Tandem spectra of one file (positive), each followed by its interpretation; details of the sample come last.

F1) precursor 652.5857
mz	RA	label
55.0541	0.047	C4H7+
57.0701	0.052	C4H9+
71.0834	0.070
97.1014	0.030
100.0750	0.034
111.1180	0.070
121.0954	0.031
125.1326	0.030
139.1097	0.048
185.1164	1.000	C10H17O3+
212.1970	0.054
303.3071	0.053
321.3136	0.182	C22H41O+
337.2338	0.104	C20H33O4+
338.2367	0.128
338.3403	0.528	C22H44NO+
Result: Best ion formula, uncertain: C40H78NO5+. Estimated probability 0.81. RT 17.1 min.

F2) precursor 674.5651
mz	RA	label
69.0689	0.048	C5H9+
71.0847	0.041	C5H11+
81.0690	0.045	C6H9+
83.0866	0.062
97.0644	0.037
97.0997	0.044	C7H13+
111.0794	0.033
111.1164	0.072	C8H15+
123.1171	0.064	C9H15+
125.1310	0.045	C9H17+
149.1304	0.034
184.0727	0.042
184.1702	0.040
303.3037	0.183	C22H39+
321.3144	0.318	C22H41O+
337.2343	0.898
338.3412	1.000	C22H44NO+
562.4303	0.053
Result: Best ion formula, uncertain: C40H77NNaO5+. Another ion of the same compound would help confirm this. Estimated probability 0.77. RT 17.1 min.

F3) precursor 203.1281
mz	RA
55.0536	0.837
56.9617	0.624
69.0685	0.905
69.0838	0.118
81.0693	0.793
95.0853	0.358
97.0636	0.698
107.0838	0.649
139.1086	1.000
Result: Ion formula C10H19O4+; adduct and structure open. RT 17.2 min.

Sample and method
Sample origin: Mus musculus
Mass spectrometer: 6545 Q-TOF LC/MS
Run details: extract: chloroform-methanol-water (1:3:1); material: bronchoalveolar lavage fluid; latitude and longitude as deposited: 40.00 N, 83.02 W; treatment: sham (no EV treatment); health: ARDS model
Study: Metadata upload MSV000089900 -GNPS - Untargeted metabolomics of mice BALF (treatment of ARDS with engineered EVs) (POSITIVE mode)
MassIVE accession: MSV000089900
